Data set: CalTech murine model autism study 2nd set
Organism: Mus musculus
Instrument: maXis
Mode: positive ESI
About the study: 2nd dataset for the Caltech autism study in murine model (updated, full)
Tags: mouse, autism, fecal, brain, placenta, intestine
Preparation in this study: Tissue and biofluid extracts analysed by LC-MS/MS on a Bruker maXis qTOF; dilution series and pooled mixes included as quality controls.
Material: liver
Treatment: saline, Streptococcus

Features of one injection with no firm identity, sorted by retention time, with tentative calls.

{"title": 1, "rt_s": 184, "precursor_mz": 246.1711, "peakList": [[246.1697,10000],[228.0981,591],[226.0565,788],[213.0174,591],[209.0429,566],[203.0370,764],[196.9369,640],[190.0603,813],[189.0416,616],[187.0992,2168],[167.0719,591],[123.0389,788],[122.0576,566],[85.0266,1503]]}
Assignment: Tentative composition C12H24NO4+. This scan alone may not settle the call.

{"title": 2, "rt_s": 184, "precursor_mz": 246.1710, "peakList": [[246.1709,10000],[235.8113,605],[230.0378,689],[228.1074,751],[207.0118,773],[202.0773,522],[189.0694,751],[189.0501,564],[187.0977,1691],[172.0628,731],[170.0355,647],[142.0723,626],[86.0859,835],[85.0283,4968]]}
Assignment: Tentative composition C12H24NO4+.

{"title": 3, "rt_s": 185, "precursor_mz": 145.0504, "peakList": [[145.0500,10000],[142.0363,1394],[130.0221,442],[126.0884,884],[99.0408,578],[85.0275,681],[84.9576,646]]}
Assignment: Ion formula C6H9O4+; adduct and structure open. This scan alone may not settle the call.

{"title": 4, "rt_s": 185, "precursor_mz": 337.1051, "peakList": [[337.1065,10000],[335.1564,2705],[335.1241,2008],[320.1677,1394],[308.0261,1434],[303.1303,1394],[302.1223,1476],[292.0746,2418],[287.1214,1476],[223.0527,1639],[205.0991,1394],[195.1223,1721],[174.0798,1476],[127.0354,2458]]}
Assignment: Tentative composition C18H18NaO5+. This ion alone may not settle the call. Some main peaks are unassigned, so the spectrum may be mixed.

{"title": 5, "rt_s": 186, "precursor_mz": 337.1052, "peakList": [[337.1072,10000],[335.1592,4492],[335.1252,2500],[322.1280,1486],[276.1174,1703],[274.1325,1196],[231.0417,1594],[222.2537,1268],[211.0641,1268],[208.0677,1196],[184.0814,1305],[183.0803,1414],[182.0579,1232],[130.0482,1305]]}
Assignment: Tentative composition C18H18NaO5+. This ion alone may not settle the call. Some main peaks are unassigned, so the spectrum may be mixed.

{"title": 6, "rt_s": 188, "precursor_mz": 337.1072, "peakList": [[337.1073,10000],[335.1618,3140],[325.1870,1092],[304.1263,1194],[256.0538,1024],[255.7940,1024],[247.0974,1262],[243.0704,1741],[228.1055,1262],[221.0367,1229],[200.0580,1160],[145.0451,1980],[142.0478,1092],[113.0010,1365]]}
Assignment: Tentative composition C18H18NaO5+. This ion alone may not settle the call.

{"title": 7, "rt_s": 189, "precursor_mz": 190.1079, "peakList": [[190.1059,2510,"precursor"],[179.0493,1111],[174.0852,717],[173.0794,896],[172.0946,717],[171.0656,681],[162.0031,789],[157.0337,717],[144.1015,10000,"C7H14NO2+ loss of CH2O2"],[143.0686,1219],[135.0573,968],[118.0883,1147],[105.9625,896]]}
Assignment: Ion formula C8H16NO4+; adduct and structure open. This scan alone may not settle the call. (p = 0.98)

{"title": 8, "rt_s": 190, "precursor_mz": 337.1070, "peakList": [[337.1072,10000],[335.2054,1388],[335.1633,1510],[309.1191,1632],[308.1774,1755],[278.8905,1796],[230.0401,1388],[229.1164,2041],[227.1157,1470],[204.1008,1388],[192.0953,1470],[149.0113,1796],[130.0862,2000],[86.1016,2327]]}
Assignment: Tentative composition C18H18NaO5+. This ion alone may not settle the call. Some main peaks are unassigned, so the spectrum may be mixed.

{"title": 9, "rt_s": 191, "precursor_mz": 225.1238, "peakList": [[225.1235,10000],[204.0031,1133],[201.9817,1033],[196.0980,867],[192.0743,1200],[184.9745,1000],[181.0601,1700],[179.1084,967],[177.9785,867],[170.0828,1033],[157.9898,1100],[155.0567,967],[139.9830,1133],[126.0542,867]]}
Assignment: Tentative composition C11H17N2O3+.

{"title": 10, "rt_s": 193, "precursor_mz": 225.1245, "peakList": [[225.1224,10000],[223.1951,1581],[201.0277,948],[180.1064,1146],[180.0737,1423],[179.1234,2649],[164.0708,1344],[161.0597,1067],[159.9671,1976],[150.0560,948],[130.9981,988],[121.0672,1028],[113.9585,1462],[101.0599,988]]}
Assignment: Tentative composition C11H17N2O3+. This scan alone may not settle the call.

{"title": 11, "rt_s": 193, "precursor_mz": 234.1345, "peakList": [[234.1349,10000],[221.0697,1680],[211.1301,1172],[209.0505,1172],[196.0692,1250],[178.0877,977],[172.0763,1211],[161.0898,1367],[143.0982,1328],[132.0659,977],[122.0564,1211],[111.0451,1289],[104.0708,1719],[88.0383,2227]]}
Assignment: Tentative composition C10H20NO5+.

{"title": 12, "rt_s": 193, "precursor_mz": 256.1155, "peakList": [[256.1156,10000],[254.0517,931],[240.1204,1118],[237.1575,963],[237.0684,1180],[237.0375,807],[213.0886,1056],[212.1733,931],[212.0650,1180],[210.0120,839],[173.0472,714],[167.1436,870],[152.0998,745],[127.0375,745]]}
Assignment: Tentative composition C10H19NNaO5+. This ion alone may not settle the call.

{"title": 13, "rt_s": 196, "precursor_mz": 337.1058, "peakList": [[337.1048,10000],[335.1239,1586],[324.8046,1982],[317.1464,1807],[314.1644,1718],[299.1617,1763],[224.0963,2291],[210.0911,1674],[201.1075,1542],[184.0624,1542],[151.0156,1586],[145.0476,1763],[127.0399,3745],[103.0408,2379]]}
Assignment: Ion formula C18H18NaO5+; adduct and structure open. This ion alone may not settle the call. Some main peaks are unassigned, so the spectrum may be mixed.

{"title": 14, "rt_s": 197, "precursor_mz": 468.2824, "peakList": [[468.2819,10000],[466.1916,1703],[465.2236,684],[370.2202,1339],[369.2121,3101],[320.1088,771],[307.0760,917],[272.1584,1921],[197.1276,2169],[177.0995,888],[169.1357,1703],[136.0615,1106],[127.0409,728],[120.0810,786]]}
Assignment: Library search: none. No confident formula. Low-mass fragments fit 120.0810 C8H10N+. Commonly read as 120.0810 (phenylalanine immonium), though other structures fit.

{"title": 15, "rt_s": 197, "precursor_mz": 474.1742, "peakList": [[474.1713,5674,"precursor"],[469.2477,1371],[444.6527,1371],[345.1257,1456],[328.1252,3545],[327.1227,10000],[327.0789,1434],[313.1367,1498],[299.1265,3145,"C14H15N6O2+"],[223.0665,1350],[208.0846,1603,"C10H12N2O3+•"],[180.0871,1814,"C6H14NO5+"],[166.0733,2554,"C6H8N5O+"],[129.1048,1182]]}
Assignment: [M+H]+ of C20H23N7O7; probably Folinic acid, Nc1nc(=O)c2c([nH]1)NCC(CNc1ccc(C(=O)NC(CCC(=O)O)C(=O)O)cc1)N2C=O or a near isomer. (p = 0.77).
Possible structures for C20H23N7O7 [M+H]+ (probability): Folinic acid, Nc1nc(=O)c2c([nH]1)NCC(CNc1ccc(C(=O)NC(CCC(=O)O)C(=O)O)cc1)N2C=O (36%); 10-Formyltetrahydrofolate, Nc1nc2c(c(=O)[nH]1)NC(CN(C=O)c1ccc(C(=O)NC(CCC(=O)O)C(=O)O)cc1)CN2 (26%); N=c1nc(O)c2c([nH]1)N=CC(CNc1ccc(C(=O)NC(CCC(=O)O)C(=O)O)cc1)N2CO (4%); CN1C(=O)c2nc(N)nc(=O)n2CC1CNc1ccc(C(=O)NC(CCC(=O)O)C(=O)O)cc1 (4%); Nc1nc(O)c2c(n1)NC(CNc1ccc(C(=O)NC(CCC(=O)O)C(=O)O)cc1)CN2C=O (3%); something else (27%)

{"title": 16, "rt_s": 199, "precursor_mz": 348.0712, "peakList": [[330.1168,728],[329.1074,1134],[328.1152,728],[285.0873,880],[258.1000,812],[194.1196,779],[151.1130,1134],[136.0633,10000],[131.0682,914],[127.0937,779],[123.1163,3994],[110.0715,1185,"C5H8N3+"],[97.0988,694],[85.0261,1066]]}
Assignment: Tentative composition C10H15N5O7P+. (p = 0.84).
Possible structures for C10H14N5O7P [M+H]+ (probability): 2'-Adenylic acid, Nc1ncnc2c1ncn2C1OC(CO)C(O)C1OP(=O)(O)O (8%); 3'-AMP, Nc1ncnc2c1ncn2C1OC(CO)C(OP(=O)(O)O)C1O (5%); 7-(5-O-phosphono-ribofuranosyl)-7H-purin-2-amine, N=c1nc2ncn(C3OC(COP(=O)(O)O)C(O)C3O)c2c[nH]1 (4%); adenosine 5'-monophosphate, Nc1ncnc2c1ncn2C1OC(COP(=O)(O)O)C(O)C1O (3%); something else (80%)

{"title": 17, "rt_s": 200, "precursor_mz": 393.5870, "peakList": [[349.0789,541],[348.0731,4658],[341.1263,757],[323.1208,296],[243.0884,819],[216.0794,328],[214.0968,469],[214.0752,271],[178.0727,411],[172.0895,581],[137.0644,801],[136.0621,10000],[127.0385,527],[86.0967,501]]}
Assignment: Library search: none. No confident formula. Low-mass fragments fit 136.0621 C5H6N5+, 86.0967 C5H12N+. Commonly read as 136.0621 (protonated adenine), though other structures fit.

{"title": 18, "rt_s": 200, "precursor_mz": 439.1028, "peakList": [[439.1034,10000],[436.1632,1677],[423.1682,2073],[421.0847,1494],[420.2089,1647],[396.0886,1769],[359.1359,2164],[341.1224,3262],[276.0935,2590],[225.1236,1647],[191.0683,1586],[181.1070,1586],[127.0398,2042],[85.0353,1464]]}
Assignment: Tentative composition C17H20N4O8P+. This scan alone may not settle the call.

{"title": 19, "rt_s": 200, "precursor_mz": 160.1342, "peakList": [[160.1327,10000,"precursor"],[152.0438,783],[142.0831,606],[141.0928,833],[134.0778,480],[115.0946,732],[114.1257,1161],[114.0907,783,"C6H12NO+ loss of C2H6O"],[113.0569,783],[86.0959,6665,"C5H12N+ loss of C3H6O2"]]}
Assignment: Tentative composition C8H18NO2+. (p = 0.71)

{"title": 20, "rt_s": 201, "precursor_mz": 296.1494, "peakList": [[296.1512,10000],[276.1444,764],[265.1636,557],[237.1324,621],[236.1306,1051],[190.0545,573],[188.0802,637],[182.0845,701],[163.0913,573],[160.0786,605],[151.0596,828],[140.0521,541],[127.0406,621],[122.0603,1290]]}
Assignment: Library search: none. No confident formula. Low-mass fragments fit 122.0603 C7H8NO+.

{"title": 21, "rt_s": 205, "precursor_mz": 239.1399, "peakList": [[239.1382,10000,"precursor"],[233.7957,372],[222.1390,796],[221.1300,7188,"C12H17N2O2+ loss of H2O"],[202.1154,308],[191.0650,385],[190.0560,1643],[176.1286,295],[175.1237,2900,"C11H15N2+ loss of CH2O2 + H2O"],[143.0569,282],[133.0758,411,"C8H9N2+"],[112.0483,282],[110.0690,565],[107.0580,1027]]}
Assignment: Tentative composition C12H19N2O3+. (p = 0.80)

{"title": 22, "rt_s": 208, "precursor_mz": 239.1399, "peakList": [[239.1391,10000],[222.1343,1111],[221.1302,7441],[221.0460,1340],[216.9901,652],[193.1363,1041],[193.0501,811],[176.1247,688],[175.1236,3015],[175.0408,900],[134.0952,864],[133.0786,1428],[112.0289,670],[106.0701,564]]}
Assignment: Tentative composition C12H19N2O3+.

{"title": 23, "rt_s": 209, "precursor_mz": 239.1399, "peakList": [[239.1393,10000,"precursor"],[222.1311,407],[221.1290,6890,"C12H17N2O2+ loss of H2O"],[221.0413,309],[221.0226,328],[220.8229,236],[193.1277,256],[193.0500,243],[192.0663,735],[175.1237,2258,"C11H15N2+ loss of CH2O2 + H2O"],[164.1065,289,"C10H14NO+ loss of C2H5NO2"],[133.0767,368,"C8H9N2+"],[120.0668,400],[119.0639,440]]}
Assignment: Likely formula C12H18N2O3 ([M+H]+, ion C12H19N2O3+). This scan alone may not settle the call. (p = 0.91)

{"title": 24, "rt_s": 210, "precursor_mz": 239.1403, "peakList": [[239.1397,10000,"precursor"],[222.1365,645,"C12H18N2O2+•"],[221.1293,4348,"C12H17N2O2+ loss of H2O"],[221.0414,399],[217.0343,410],[197.0915,1172,"C9H13N2O3+ loss of C3H6"],[192.0663,2052],[192.0417,375],[176.1278,399],[175.1219,2498],[148.1122,692,"C10H14N+ loss of C2H5NO3"],[133.0768,492,"C8H9N2+"],[118.0772,375],[105.0320,375]]}
Assignment: Likely formula C12H18N2O3 ([M+H]+, ion C12H19N2O3+). This scan alone may not settle the call. (p = 0.77)

{"title": 25, "rt_s": 214, "precursor_mz": 273.1244, "peakList": [[273.1237,10000,"precursor"],[259.0991,1111],[256.0994,1173],[255.1140,7686,"C15H15N2O2+ loss of H2O"],[228.1262,2037,"C14H16N2O+•"],[210.1074,1420],[209.1054,2346,"C11H15NO3+•"],[202.0858,1357,"C12H12NO2+ loss of C3H5NO"],[167.0753,1605],[154.1221,988],[130.0664,957,"C9H8N+"],[127.0394,1482,"C6H7O3+"],[116.0698,1512],[112.1458,1450]]}
Assignment: Likely formula C15H16N2O3 ([M+H]+, ion C15H17N2O3+). (p = 0.85).
Possible structures for C15H16N2O3 [M+H]+ (probability): 2-morpholin-4-yl-5-pyrrol-1-ylbenzoic acid, O=C(O)c1cc(-n2cccc2)ccc1N1CCOCC1 (21%); something else (79%)

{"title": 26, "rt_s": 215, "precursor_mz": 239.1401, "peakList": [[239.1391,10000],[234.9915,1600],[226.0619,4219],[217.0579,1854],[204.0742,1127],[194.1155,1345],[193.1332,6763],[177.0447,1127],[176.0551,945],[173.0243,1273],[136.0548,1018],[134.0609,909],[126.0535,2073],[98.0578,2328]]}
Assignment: Ion formula C12H19N2O3+; adduct and structure open. This scan alone may not settle the call.

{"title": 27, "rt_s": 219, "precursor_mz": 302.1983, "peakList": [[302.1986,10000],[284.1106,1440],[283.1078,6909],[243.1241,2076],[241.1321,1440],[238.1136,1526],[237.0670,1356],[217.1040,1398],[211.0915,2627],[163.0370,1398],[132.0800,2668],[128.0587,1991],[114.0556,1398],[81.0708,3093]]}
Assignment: Tentative composition C15H28NO5+. This scan alone may not settle the call. Some main peaks are unassigned, so the spectrum may be mixed.

{"title": 28, "rt_s": 221, "precursor_mz": 290.1039, "peakList": [[272.0923,740,"C15H14NO4+ loss of H2O"],[246.1161,616],[245.0989,1874],[244.1002,10000],[227.0911,654],[226.0867,3921,"C14H12NO2+ loss of CH2O2 + H2O"],[224.0700,814,"C14H10NO2+ loss of CH6O3"],[198.0920,7388,"C13H12NO+ loss of C2H4O4"],[183.0689,1924,"C12H9NO+•"],[181.0677,999],[180.0774,765],[155.0755,592],[152.0612,826],[131.0522,604]]}
Assignment: Tentative composition C15H16NO5+. This ion alone may not settle the call. (p = 0.70)

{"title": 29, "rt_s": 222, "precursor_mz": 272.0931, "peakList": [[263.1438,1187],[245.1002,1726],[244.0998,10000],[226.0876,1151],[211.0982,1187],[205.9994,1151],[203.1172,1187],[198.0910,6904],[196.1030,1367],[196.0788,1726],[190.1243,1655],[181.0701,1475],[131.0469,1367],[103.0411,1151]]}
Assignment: Tentative composition C15H14NO4+.
